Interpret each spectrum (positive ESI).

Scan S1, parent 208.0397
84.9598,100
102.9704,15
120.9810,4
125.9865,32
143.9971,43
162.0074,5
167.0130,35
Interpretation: Likely calcium adduct ion: CaC7H10N3O2+. Eluted at 5.4 min.

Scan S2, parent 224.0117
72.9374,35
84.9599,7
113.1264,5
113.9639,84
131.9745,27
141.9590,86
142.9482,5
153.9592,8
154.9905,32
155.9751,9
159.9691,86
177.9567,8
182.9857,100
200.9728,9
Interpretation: Likely inorganic or metal-containing ion. Eluted at 5.6 min.

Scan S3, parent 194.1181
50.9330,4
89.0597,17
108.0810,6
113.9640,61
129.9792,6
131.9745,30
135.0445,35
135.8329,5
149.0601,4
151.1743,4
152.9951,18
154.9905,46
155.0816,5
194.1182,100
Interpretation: Ion formula probably C11H16NO2+. Some main peaks are unassigned, so the spectrum may be mixed. Eluted at 5.5 min.

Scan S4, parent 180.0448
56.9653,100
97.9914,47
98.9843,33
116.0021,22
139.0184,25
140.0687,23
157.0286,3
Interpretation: Likely calcium adduct ion: CaC6H10N3O+. Eluted at 5.6 min.

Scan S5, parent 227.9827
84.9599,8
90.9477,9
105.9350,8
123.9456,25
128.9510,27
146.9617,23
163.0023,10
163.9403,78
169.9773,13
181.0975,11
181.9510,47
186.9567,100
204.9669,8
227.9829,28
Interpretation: Likely inorganic or metal-containing ion. Eluted at 5.4 min.

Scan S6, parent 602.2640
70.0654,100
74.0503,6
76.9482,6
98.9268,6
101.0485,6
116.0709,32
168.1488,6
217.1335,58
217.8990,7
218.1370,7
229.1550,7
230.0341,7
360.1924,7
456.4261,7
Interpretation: Likely formula C29H39N5O7S ([M+H]+, ion C29H40N5O7S+). Class: Polypeptides. This scan alone may not settle the call. Eluted at 5.4 min.
Ranked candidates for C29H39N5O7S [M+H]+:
CSCCC(NC(=O)C1CCC(=O)N1)C(=O)N1CCCC1C(=O)NC(Cc1ccccc1)C(=O)N1CCCC1C(=O)O (in silico) 0.19
none of these 0.81
Peaks:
70.0654 C4H8N+
116.0709 C5H10NO2+
217.1335 C13H17N2O+
229.1550 C11H21N2O3+

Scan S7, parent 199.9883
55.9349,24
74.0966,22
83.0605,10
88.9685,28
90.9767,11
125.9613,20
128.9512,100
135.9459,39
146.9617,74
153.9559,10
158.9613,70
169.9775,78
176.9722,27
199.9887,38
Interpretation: Likely iron adduct ion: FeC5H8N2O3+. Eluted at 5.6 min.

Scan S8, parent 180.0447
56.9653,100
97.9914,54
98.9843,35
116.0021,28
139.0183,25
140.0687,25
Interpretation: Likely calcium adduct ion: CaC6H10N3O+. Eluted at 5.4 min.

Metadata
Organism or sample type: Staphylococcus aureus
MS platform: Q Exactive
Preparation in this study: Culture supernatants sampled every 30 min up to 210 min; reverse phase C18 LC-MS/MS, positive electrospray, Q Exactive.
Medium: cation-adjusted Mueller-Hinton broth
Method: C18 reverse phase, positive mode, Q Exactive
Material: culture supernatant
Time: 180 min
Study: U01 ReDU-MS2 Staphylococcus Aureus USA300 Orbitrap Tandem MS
